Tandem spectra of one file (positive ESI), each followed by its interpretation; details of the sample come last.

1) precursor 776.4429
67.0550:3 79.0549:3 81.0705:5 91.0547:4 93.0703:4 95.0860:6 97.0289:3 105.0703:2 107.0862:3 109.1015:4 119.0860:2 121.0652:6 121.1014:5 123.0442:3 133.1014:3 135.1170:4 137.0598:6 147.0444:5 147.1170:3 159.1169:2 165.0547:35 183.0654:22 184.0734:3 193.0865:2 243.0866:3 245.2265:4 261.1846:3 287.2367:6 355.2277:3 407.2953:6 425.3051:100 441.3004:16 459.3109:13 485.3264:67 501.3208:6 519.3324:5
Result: Small ions: 121.0652 C8H9O+, 95.0860 C7H11+, 81.0705 C6H9+. Retention time: 482 s.

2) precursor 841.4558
337.1258:11[C15H22NaO7+] 341.1185:4[C23H17O3+] 355.1363:59[C15H24NaO8+] 357.1165:10[C14H22NaO9+] 371.1315:7[C15H24NaO9+] 383.1311:7[C16H24NaO9+] 397.1471:42[C17H26NaO9+] 413.1423:12[C17H26NaO10+] 425.1415:7[C18H26NaO10+] 457.1681:100[C19H30NaO11+] 485.1634:59 499.1768:7[C21H32NaO12+] 527.2103:5 569.2548:5[C26H42NaO12+] 583.2726:23 607.3447:11[C31H52NaO10+] 609.2867:3 623.3065:5[C30H48NaO12+] 627.2612:5[C28H44NaO14+] 639.3354:19 641.2776:4[C29H46NaO14+] 647.3402:4[C33H52NaO11+] 653.3516:11 655.2964:4[C30H48NaO14+] 667.3666:87 669.3116:8[C31H50NaO14+] 683.3324:24 697.3417:6[C33H54NaO14+] 707.3613:15[C35H56NaO13+] 725.3714:5[C35H58NaO14+] 755.3834:4 763.4288:5[C41H63O13+ loss of H7NaO3] 767.3822:55[C37H60NaO15+ loss of C4H10O] 781.4291:8 823.4442:7[C41H68NaO15+ loss of H2O] 841.4542:77[C41H70NaO16+ (precursor)]
Result: Tentative composition C41H70NaO16+. Retention time: 482 s.

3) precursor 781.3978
281.0999:7[C12H18NaO6+] 339.1044:2 463.1944:3 467.2416:2 487.2663:6[C26H40NaO7+] 495.1843:2 509.2007:7 515.2609:2 523.2173:11 523.3019:2 527.2631:6[C28H40NaO8+] 533.2728:3 537.2327:2 543.2960:2 547.2883:28 551.2515:2 563.2639:3 565.2618:4[C27H42NaO11+] 575.2845:2 579.2785:8 583.3248:4[C32H48NaO8+] 587.2833:14[C30H44NaO10+] 593.2949:9 601.3353:2 607.3093:100 609.2475:5 623.2917:11 637.2791:2 643.3474:6 647.3040:24[C32H48NaO12+] 661.3550:3 703.3690:6 707.3253:56[C34H52NaO14+ loss of C4H10O] 721.3778:7[C36H58NaO13+ loss of C2H4O2] 763.3878:5[C38H60NaO14+ loss of H2O] 781.3975:32[C38H62NaO15+ (precursor)]
Result: Tentative composition C38H62NaO15+. Another ion of the same compound would help confirm this. Retention time: 482 s.

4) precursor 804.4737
79.0549:4[C6H7+] 81.0704:6[C6H9+] 91.0548:7[C7H7+] 93.0704:4[C7H9+] 95.0860:5[C7H11+] 97.0291:4 107.0860:5[C8H11+] 109.1017:4[C8H13+] 119.0859:5[C9H11+] 121.0648:8[C8H9O+] 121.1015:4[C9H13+] 135.1169:4[C10H15+] 137.0596:5[C8H9O2+] 147.0440:6[C9H7O2+] 147.1167:4 165.0548:39[C9H9O3+] 183.0655:33[C9H11O4+] 243.0858:5[C11H15O6+] 245.2272:5[C18H29+] 287.2366:4 323.3339:3 379.8726:3 385.2369:5[C24H33O4+] 407.2947:4 423.2922:4 425.3053:100[C28H41O3+] 441.2991:27[C28H41O4+] 445.2595:4 459.3098:15[C28H43O5+] 485.3262:93 501.3175:12 519.3320:6[C30H47O7+] 545.3463:5 630.3846:10[C32H56NO11+] 730.3975:4 804.4718:22[C40H70NO15+ (precursor)]
Result: Tentative composition C40H70NO15+. Retention time: 483 s.

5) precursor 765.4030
165.0546:1 177.0885:4[C9H14NaO2+] 193.1197:3[C10H18NaO2+] 207.0980:1 223.1306:5[C11H20NaO3+] 253.1408:2 269.1718:1 381.3138:1 421.3067:6[C27H42NaO2+] 425.3050:2 447.2886:1 463.3198:3[C29H44NaO3+] 465.2977:5[C28H42NaO4+] 481.3287:13[C29H46NaO4+] 485.3292:1 507.3090:7[C30H44NaO5+] 523.3391:3[C31H48NaO5+] 525.3192:17[C30H46NaO6+] 541.3495:15[C31H50NaO6+] 567.3303:20[C32H48NaO7+] 577.2640:1 583.3603:1 585.3401:35[C32H50NaO8+] 591.3299:2 601.3716:8 627.2457:1 627.3502:23 637.2837:7[C30H46NaO13+] 645.3612:53 661.3976:3[C37H57O10+] 677.3138:1 687.3733:17 691.3428:1 705.3824:60[C36H58NaO12+ loss of C2H4O2] 747.3942:13[C38H60NaO13+ loss of H2O] 765.4032:100[C38H62NaO14+ (precursor)]
Result: Tentative composition C38H62NaO14+. Another ion of the same compound would help confirm this. Retention time: 483 s.

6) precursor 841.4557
333.2039:4 337.1248:7[C15H22NaO7+] 347.2545:3 355.1367:21[C15H24NaO8+] 357.1160:5[C14H22NaO9+] 371.1308:3 383.1316:3 397.1472:25[C17H26NaO9+] 413.1410:4 425.1426:3 457.1682:49[C19H30NaO11+] 485.1631:21[C20H30NaO12+] 499.1795:3 583.2717:8[C27H44NaO12+] 587.3184:3 607.3420:3 625.3230:2 639.3349:16 647.3389:10[C33H52NaO11+] 653.3522:3 655.3015:3 667.3668:26 669.3079:2 683.3240:9[C32H52NaO14+] 697.3514:2 707.3615:25[C35H56NaO13+] 721.4120:2 725.3717:2 739.3564:4 753.3668:3 755.3798:2 763.4232:3 767.3823:100[C37H60NaO15+ loss of C4H10O] 781.4288:6 823.4434:6[C41H68NaO15+ loss of H2O] 841.4547:54[C41H70NaO16+ (precursor)]
Result: Tentative composition C41H70NaO16+. Retention time: 483 s.

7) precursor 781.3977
281.1013:4 423.2487:2 467.2394:4[C26H36NaO6+] 483.2708:3 497.3251:2 509.2056:2 513.2432:2 519.2556:9[C26H40NaO9+] 523.3055:2 527.2592:9 541.3113:2 543.2933:4 547.2887:2 551.2466:2 573.2659:8[C29H42NaO10+] 579.2780:30 583.3245:4 587.2822:19[C30H44NaO10+] 593.2891:3 595.2615:2 601.3344:3 607.3126:7 633.2905:9[C31H46NaO12+] 637.2818:3 643.3468:4 645.3574:2 647.3043:42[C32H48NaO12+] 661.3554:3 679.3196:2 693.3123:19[C33H50NaO14+ loss of C5H12O] 703.3646:4 707.3249:100[C34H52NaO14+ loss of C4H10O] 721.3687:8 747.4067:2 763.3881:4 781.3979:29[C38H62NaO15+ (precursor)]
Result: Tentative composition C38H62NaO15+. Another ion of the same compound would help confirm this. Retention time: 484 s.

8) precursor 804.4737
67.0552:5[C5H7+] 105.0708:6[C8H9+] 121.0655:7[C8H9O+] 165.0551:36[C9H9O3+] 183.0654:45[C9H11O4+] 194.1566:5 221.0412:5 243.0871:7[C11H15O6+] 425.3058:100[C28H41O3+] 441.2994:36[C28H41O4+] 459.3105:8[C28H43O5+] 485.3266:86 501.3243:13 517.4196:6 578.8517:6 718.1709:6 730.4020:9[C36H60NO14+ loss of C4H10O] 741.3347:5 804.4778:15[C40H70NO15+ (precursor)]
Result: Tentative composition C40H70NO15+. Retention time: 484 s.

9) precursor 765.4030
130.0091:1 165.0540:3[C9H9O3+] 177.0879:3[C9H14NaO2+] 193.1199:3[C10H18NaO2+] 199.8418:2 223.1302:4[C11H20NaO3+] 253.1410:2 271.8352:1 338.1941:2 405.0934:1 421.3063:6[C27H42NaO2+] 425.3053:2 447.2841:2 463.3181:4[C29H44NaO3+] 465.2961:4[C28H42NaO4+] 481.3309:12 507.3090:6[C30H44NaO5+] 523.3397:3[C31H48NaO5+] 525.3183:17[C30H46NaO6+] 538.3854:2 541.3484:10[C31H50NaO6+] 567.3309:21[C32H48NaO7+] 585.3395:33[C32H50NaO8+] 601.3723:8 627.3495:26[C34H52NaO9+] 645.2538:3 645.3613:44 661.3912:4[C35H58NaO10+] 687.3721:17 705.3820:56[C36H58NaO12+ loss of C2H4O2] 747.3941:12[C38H60NaO13+ loss of H2O] 765.4028:100[C38H62NaO14+ (precursor)]
Result: Tentative composition C38H62NaO14+. Another ion of the same compound would help confirm this. Retention time: 484 s.

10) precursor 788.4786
59.0140:1 67.0552:2 91.0552:2 95.0860:2 97.0286:1 121.0648:5[C8H9O+] 121.1010:2 128.8336:1 149.1328:2 165.0547:14[C9H9O3+] 183.0651:13[C9H11O4+] 184.0730:2 189.1637:2 203.1791:2 233.8044:1 243.0868:2 245.2267:4[C18H29+] 253.1072:2 259.2422:2 279.1228:2 287.2385:3 407.2951:4[C28H39O2+] 425.3050:100[C28H41O3+] 485.3263:71 485.4317:2 545.3467:3 736.5262:2 747.5660:2
Result: Tentative composition C40H70NO14+. Retention time: 484 s.

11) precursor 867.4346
367.1364:4[C16H24NaO8+] 493.2570:3 509.2880:3 545.2739:4 553.2765:5[C30H42NaO8+] 581.2250:3 605.2953:6 609.2485:3 613.2993:12[C32H46NaO10+] 619.3069:3 629.3286:2 633.3270:8 637.2819:3 651.2988:3 659.2992:3 665.3145:25 669.3617:3 673.3193:27[C34H50NaO12+] 679.3329:7 681.2946:3 687.3708:3 689.3514:2 693.3465:23 695.3040:4 709.3223:4[C30H54NaO17+] 719.3226:5[C35H52NaO14+] 729.3821:3 733.3405:45[C36H54NaO14+] 747.3972:3 747.5895:3 779.3459:11[C37H56NaO16+ loss of C5H12O] 789.4068:4 793.3619:100[C38H58NaO16+ loss of C4H10O] 807.4149:7[C40H64NaO15+ loss of C2H4O2] 849.4294:5[C42H66NaO16+ loss of H2O] 867.4359:38[C42H68NaO17+ (precursor)]
Result: Tentative composition C42H68NaO17+. Retention time: 484 s.

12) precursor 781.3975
69.0455:2 104.1074:2 225.0448:2 303.0494:1 395.2208:2 439.2109:4 451.1039:1 455.2422:2 499.2304:12[C26H36NaO8+] 513.2423:1 515.2610:2 523.3012:3 529.3611:2 559.2512:21[C28H40NaO10+] 565.2626:5 573.2682:3 575.2770:1 579.2781:6 583.3262:3 591.2793:2 601.3348:3 607.3033:1 619.2727:45[C30H44NaO12+] 633.2873:6[C31H46NaO12+] 643.3460:6 647.3033:2 661.3571:2 679.2933:100[C32H48NaO14+] 693.3058:10 703.3704:3 705.3817:1 707.3260:7[C34H52NaO14+ loss of C4H10O] 721.3815:5 747.7210:1 763.3912:3 781.4000:21[C38H62NaO15+ (precursor)]
Result: Tentative composition C38H62NaO15+. Another ion of the same compound would help confirm this. Retention time: 485 s.

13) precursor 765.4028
55.0536:2 59.0500:2 129.0602:2 177.0883:21[C9H14NaO2+] 183.0654:2[C9H11O4+] 193.1197:17[C10H18NaO2+] 199.1795:2 207.0983:5[C10H16NaO3+] 223.1303:31[C11H20NaO3+] 239.1619:3[C12H24NaO3+] 248.0496:1 253.1402:6[C12H22NaO4+] 269.1718:3[C13H26NaO4+] 339.2157:3 411.2654:2 421.3078:6[C27H42NaO2+] 425.3056:2[C28H41O3+] 447.2890:2 463.3147:3 465.2974:5[C28H42NaO4+] 481.3273:13[C29H46NaO4+] 507.3087:9[C30H44NaO5+] 523.3412:3[C31H48NaO5+] 525.3182:15[C30H46NaO6+] 541.3483:11[C31H50NaO6+] 567.3284:19[C32H48NaO7+] 577.2632:3[C28H42NaO11+] 585.3392:34[C32H50NaO8+] 601.3683:7 627.3480:25[C34H52NaO9+] 637.2825:7[C30H46NaO13+] 645.3611:46 687.3731:18 705.3819:56[C36H58NaO12+ loss of C2H4O2] 747.3911:14[C38H60NaO13+ loss of H2O] 765.4025:100[C38H62NaO14+ (precursor)]
Result: Tentative composition C38H62NaO14+. Another ion of the same compound would help confirm this. Retention time: 485 s.

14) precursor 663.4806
313.2740:2[C19H37O3+] 351.2143:21[C18H32NaO5+] 407.2406:16[C21H36NaO6+] 519.4011:1 589.3011:1 663.4812:100[C37H68NaO8+ (precursor)]
Result: Tentatively CCCCCC(O)C=CC1C(O)CC(O)C1CCCCCCC(=O)OCC(O)COC(=O)CCCCCCCCCCC(C)C or a related isomer (C37H68O8, [M+Na]+). Retention time: 485 s.

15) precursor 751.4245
69.0341:1 69.0458:2 82.9749:1 177.0872:1 207.1005:1 289.1050:2[C14H18NaO5+] 313.2744:2 328.6926:1 349.1218:2 395.1311:3[C17H24NaO9+] 409.1491:2 449.3392:5[C29H46NaO2+] 451.3227:2 455.1525:3[C19H28NaO11+] 467.3494:4[C29H48NaO3+] 493.3330:1 509.3610:3[C31H50NaO4+] 511.3386:3[C30H48NaO5+] 527.3702:8[C31H52NaO5+] 553.3500:7[C32H50NaO6+] 569.3781:2 571.3644:12 577.3363:2 587.3929:7 595.3698:1 613.3723:15 631.3825:25 644.6260:1 647.4108:5[C35H60NaO9+] 655.3801:1 673.3954:18 677.3529:2[C34H54NaO12+ loss of C4H10O] 691.4034:44[C36H60NaO11+ loss of C2H4O2] 733.4142:13[C38H62NaO12+ loss of H2O] 746.3574:2 751.4235:100[C38H64NaO13+ (precursor)]
Result: Likely formula C38H64O13 ([M+Na]+, ion C38H64NaO13+). Retention time: 485 s.

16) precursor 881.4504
355.1375:11 413.1441:5 513.2418:5 555.2008:5 569.2229:7 573.2736:14 579.2802:6 593.2936:16 625.2801:8 633.3096:19 639.2963:32[C30H48NaO13+] 641.3614:6 653.3151:100 655.2660:5 669.2948:8 673.3212:9[C34H50NaO12+] 681.3091:6 683.2831:9 683.3856:6 693.3314:65 697.3029:10[C32H50NaO15+] 701.3865:11[C37H58NaO11+] 709.3428:6 733.3369:16 743.3927:5 747.6941:6 752.3622:10[C36H57NaO15+•] 753.3302:94[C35H54NaO16+] 761.4067:12[C39H62NaO13+] 765.3680:7[C37H58NaO15+] 784.3479:9 793.3621:57[C38H58NaO16+ loss of C5H12O] 803.4250:9[C43H63O14+ loss of H7NaO3] 821.4285:14[C41H66NaO15+ loss of C2H4O2] 863.4382:10[C43H68NaO16+ loss of H2O] 881.4526:39[C43H70NaO17+ (precursor)]
Result: Tentative composition C43H70NaO17+. Retention time: 485 s.

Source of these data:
Organism: Betula papyrifera
Instrument: Orbitrap Fusion
Study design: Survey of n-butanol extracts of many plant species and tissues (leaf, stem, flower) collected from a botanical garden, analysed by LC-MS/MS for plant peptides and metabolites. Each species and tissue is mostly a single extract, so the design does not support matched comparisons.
Setting: botanical garden, adult live plants
Material: stem
Dataset: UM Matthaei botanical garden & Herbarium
Keywords: Plant peptides
